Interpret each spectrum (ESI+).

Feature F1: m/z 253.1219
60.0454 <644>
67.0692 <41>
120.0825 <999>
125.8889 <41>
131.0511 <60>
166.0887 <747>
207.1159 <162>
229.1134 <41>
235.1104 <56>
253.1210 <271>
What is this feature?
Precursor loses CH2O2 to 207.1159. Fragments with one fitting formula: 60.0454 C2H6NO+. No confident formula. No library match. RT 190 s.

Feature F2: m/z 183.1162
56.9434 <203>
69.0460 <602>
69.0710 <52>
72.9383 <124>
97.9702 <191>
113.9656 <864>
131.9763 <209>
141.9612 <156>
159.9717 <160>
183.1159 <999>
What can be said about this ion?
Fragments with one fitting formula: 69.0710 C5H9+. No confident formula. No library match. RT 191 s.

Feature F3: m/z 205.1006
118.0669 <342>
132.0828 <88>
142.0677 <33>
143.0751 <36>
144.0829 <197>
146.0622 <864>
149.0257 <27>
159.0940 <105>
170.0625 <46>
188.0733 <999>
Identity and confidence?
Precursor loses NH3 to 188.0733, CH2O2 to 159.0940. No confident formula. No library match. RT 194 s.

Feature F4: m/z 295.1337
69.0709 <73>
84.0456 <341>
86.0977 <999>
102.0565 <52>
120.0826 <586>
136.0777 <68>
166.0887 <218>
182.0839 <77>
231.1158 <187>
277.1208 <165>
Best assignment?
Precursor loses CH2O2 + H2O to 231.1158. Fragments with one fitting formula: 86.0977 C5H12N+, 84.0456 C4H6NO+, 69.0709 C5H9+. No confident formula. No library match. RT 194 s.

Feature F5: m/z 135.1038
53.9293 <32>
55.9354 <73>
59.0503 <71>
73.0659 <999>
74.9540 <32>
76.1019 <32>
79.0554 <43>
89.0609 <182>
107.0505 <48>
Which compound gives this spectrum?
Precursor loses C2H6O to 89.0609. Fragments with one fitting formula: 89.0609 C4H9O2+, 73.0659 C4H9O+, 59.0503 C3H7O+. No confident formula. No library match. RT 195 s.

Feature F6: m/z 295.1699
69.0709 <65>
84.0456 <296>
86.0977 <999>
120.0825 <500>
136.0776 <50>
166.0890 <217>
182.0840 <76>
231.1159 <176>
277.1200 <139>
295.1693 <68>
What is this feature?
Fragments with one fitting formula: 84.0456 C4H6NO+, 69.0709 C5H9+. No confident formula. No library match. RT 195 s.

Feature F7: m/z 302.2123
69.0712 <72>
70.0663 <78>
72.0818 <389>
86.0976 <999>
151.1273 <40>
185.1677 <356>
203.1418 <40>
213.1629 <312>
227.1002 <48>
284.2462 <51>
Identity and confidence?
Fragments with one fitting formula: 86.0976 C5H12N+, 72.0818 C4H10N+, 70.0663 C4H8N+. No confident formula. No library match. RT 195 s.

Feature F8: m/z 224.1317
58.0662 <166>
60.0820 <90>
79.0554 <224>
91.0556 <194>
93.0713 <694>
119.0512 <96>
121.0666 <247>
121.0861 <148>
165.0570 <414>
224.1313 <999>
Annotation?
Precursor loses C3H9N to 165.0570. Fragments with one fitting formula: 121.0861 C5H13O3+, 60.0820 C3H10N+, 58.0662 C3H8N+. No confident formula. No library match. RT 196 s.

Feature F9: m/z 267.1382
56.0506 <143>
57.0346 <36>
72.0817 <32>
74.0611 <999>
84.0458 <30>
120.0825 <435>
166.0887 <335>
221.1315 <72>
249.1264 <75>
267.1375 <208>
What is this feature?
Fragments with one fitting formula: 74.0611 C3H8NO+, 56.0506 C3H6N+. No confident formula. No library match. RT 196 s.

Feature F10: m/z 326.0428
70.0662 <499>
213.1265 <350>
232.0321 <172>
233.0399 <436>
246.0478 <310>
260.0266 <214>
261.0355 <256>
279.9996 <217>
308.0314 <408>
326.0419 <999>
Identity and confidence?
Precursor loses H2O to 308.0314, C2H6O to 279.9996. Fragments with one fitting formula: 70.0662 C4H8N+. No confident formula. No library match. RT 196 s.

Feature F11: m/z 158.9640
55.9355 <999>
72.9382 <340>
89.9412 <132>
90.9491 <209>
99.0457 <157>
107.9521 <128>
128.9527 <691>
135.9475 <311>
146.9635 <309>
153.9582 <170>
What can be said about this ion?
Reads as inorganic or metal-containing ion. RT 196 s.

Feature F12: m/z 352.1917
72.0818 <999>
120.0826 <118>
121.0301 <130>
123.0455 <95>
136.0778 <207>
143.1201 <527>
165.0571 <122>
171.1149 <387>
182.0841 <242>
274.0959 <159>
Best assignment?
Fragments with one fitting formula: 72.0818 C4H10N+. No confident formula. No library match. RT 199 s.

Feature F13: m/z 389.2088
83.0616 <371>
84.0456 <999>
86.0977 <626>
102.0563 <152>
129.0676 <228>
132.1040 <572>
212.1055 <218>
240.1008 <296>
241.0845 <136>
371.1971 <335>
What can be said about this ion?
Precursor loses H2O to 371.1971. Fragments with one fitting formula: 86.0977 C5H12N+, 84.0456 C4H6NO+, 83.0616 C4H7N2+. No confident formula. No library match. RT 199 s.

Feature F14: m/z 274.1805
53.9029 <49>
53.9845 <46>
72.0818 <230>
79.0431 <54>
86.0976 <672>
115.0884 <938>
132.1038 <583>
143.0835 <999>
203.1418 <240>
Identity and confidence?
Fragments with one fitting formula: 86.0976 C5H12N+, 72.0818 C4H10N+. No confident formula. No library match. RT 200 s.

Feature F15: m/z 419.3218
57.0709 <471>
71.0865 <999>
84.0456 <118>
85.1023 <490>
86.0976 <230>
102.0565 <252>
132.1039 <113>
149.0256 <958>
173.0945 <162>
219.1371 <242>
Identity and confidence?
Fragments with one fitting formula: 86.0976 C5H12N+, 85.1023 C6H13+, 84.0456 C4H6NO+, 71.0865 C5H11+, 57.0709 C4H9+. No confident formula. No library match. RT 201 s.

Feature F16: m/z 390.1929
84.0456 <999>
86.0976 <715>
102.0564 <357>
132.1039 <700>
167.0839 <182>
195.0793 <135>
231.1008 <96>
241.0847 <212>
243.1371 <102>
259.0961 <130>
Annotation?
Fragments with one fitting formula: 86.0976 C5H12N+, 84.0456 C4H6NO+. No confident formula. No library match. RT 202 s.

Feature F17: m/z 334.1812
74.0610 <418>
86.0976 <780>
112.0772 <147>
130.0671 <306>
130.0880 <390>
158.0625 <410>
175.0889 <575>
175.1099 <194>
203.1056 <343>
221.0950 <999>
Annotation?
Ion C14H28N3O4S+, likely [M+H]+ of C14H27N3O4S; structure open. This scan alone may not settle the call. RT 203 s.
Chance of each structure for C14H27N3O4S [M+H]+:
Ala-Ile-Met, CCC(C)C(NC(=O)C(C)N)C(=O)NC(CCSC)C(=O)O 0.23
Ala-Leu-Met, CSCCC(NC(=O)C(CC(C)C)NC(=O)C(C)N)C(=O)O 0.06
none of these 0.71
Peak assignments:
m/z 74.0610 C3H8NO+
m/z 86.0976 C5H12N+
m/z 158.0625 C7H12NOS+
m/z 175.0889 C7H15N2OS+
m/z 175.1099 C10H13N3+•
m/z 221.0950 C8H17N2O3S+

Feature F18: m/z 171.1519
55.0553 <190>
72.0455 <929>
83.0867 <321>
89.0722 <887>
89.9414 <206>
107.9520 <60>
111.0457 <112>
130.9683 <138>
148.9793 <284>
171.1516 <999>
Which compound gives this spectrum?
Fragments with one fitting formula: 89.0722 C3H9N2O+, 83.0867 C6H11+, 72.0455 C3H6NO+, 55.0553 C4H7+. No confident formula. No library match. RT 204 s.

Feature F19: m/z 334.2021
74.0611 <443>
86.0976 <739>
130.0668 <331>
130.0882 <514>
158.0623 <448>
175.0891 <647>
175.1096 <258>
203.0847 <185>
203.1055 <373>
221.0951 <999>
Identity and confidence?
Fragments with one fitting formula: 86.0976 C5H12N+, 74.0611 C3H8NO+. No confident formula. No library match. RT 204 s.

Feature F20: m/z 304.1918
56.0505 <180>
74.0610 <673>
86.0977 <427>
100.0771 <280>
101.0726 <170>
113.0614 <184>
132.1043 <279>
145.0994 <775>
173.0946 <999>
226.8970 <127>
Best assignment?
Fragments with one fitting formula: 74.0610 C3H8NO+, 56.0505 C3H6N+. No confident formula. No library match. RT 205 s.

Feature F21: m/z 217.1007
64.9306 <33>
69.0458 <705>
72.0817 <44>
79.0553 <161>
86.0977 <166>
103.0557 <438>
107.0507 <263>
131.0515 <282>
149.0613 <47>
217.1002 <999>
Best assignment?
Fragments with one fitting formula: 79.0553 C6H7+, 72.0817 C4H10N+, 69.0458 C3H5N2+. No confident formula. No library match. RT 205 s.

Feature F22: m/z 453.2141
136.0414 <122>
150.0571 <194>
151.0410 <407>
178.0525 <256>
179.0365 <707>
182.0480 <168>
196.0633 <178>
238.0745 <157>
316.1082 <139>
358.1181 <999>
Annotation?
No confident formula. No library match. RT 206 s.

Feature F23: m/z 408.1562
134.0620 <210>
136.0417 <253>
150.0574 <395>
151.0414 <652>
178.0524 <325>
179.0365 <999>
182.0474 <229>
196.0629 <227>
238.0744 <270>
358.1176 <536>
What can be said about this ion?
No confident formula. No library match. RT 207 s.

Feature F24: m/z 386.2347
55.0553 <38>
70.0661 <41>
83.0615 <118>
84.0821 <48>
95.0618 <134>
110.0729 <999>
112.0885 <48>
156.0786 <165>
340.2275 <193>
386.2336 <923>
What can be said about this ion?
Precursor loses CH2O2 to 340.2275. Fragments with one fitting formula: 83.0615 C4H7N2+. No confident formula. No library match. RT 207 s.

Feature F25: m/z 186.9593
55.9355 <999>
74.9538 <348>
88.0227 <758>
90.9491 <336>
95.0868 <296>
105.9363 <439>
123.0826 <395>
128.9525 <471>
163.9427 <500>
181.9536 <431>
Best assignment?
Reads as inorganic or metal-containing ion. RT 208 s.

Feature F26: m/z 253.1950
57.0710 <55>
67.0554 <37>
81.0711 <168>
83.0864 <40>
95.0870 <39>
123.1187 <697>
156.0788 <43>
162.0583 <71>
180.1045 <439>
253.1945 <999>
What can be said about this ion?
Tentative composition C19H25+. This spectrum alone may not be enough to confirm it. RT 208 s.

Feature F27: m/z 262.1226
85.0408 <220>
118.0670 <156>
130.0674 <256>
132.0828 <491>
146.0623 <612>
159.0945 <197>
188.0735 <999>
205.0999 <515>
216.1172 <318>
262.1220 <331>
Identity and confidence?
Tentative composition C10H20N3O3S+. RT 208 s.
Peak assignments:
m/z 85.0408 C3H5N2O+
m/z 159.0945 C7H15N2S+
m/z 188.0735 C8H14NO2S+ loss of C2H6N2O
m/z 205.0999 C8H17N2O2S+ loss of C2H3NO
m/z 216.1172 C9H18N3OS+ loss of CH2O2
m/z 262.1220 precursor

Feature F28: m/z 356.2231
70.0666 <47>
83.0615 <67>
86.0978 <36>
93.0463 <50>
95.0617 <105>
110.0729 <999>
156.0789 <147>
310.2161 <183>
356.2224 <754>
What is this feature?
Precursor loses CH2O2 to 310.2161. Fragments with one fitting formula: 83.0615 C4H7N2+. No confident formula. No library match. RT 209 s.

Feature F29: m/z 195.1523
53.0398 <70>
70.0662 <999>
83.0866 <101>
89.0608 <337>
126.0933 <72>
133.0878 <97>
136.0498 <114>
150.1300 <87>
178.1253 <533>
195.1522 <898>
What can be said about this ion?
Precursor loses NH3 to 178.1253. Fragments with one fitting formula: 53.0398 C4H5+. No confident formula. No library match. RT 209 s.

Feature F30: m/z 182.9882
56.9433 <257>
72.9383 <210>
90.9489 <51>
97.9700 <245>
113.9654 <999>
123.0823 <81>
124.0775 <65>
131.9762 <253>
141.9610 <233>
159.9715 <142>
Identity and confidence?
Reads as inorganic or metal-containing ion. RT 210 s.

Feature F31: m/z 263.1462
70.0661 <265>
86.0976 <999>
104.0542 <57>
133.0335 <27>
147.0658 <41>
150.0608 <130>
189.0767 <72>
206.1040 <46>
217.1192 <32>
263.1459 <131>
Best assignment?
No confident formula. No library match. RT 210 s.

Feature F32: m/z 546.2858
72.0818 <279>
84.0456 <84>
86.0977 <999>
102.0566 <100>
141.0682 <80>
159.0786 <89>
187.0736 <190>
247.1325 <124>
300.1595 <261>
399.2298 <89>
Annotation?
Fragments with one fitting formula: 86.0977 C5H12N+, 84.0456 C4H6NO+, 72.0818 C4H10N+. No confident formula. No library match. RT 210 s.

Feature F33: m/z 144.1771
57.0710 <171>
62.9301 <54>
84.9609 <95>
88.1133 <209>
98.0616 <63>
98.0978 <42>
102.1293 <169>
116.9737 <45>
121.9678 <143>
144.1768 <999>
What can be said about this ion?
Precursor loses C3H6 to 102.1293, C4H8 to 88.1133. Fragments with one fitting formula: 88.1133 C5H14N+, 57.0710 C4H9+. No confident formula. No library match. RT 211 s.

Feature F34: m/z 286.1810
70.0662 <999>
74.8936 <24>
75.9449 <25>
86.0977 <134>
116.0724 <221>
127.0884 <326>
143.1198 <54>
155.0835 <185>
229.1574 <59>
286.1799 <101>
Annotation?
Tentative composition C18H24NO2+. This spectrum alone may not be enough to confirm it. RT 211 s.
Peak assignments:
m/z 70.0662 C4H8N+
m/z 86.0977 C5H12N+
m/z 229.1574 C16H21O+ loss of C2H3NO
m/z 286.1799 precursor

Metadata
Organism: Mus musculus
Acquired on: Q Exactive
Study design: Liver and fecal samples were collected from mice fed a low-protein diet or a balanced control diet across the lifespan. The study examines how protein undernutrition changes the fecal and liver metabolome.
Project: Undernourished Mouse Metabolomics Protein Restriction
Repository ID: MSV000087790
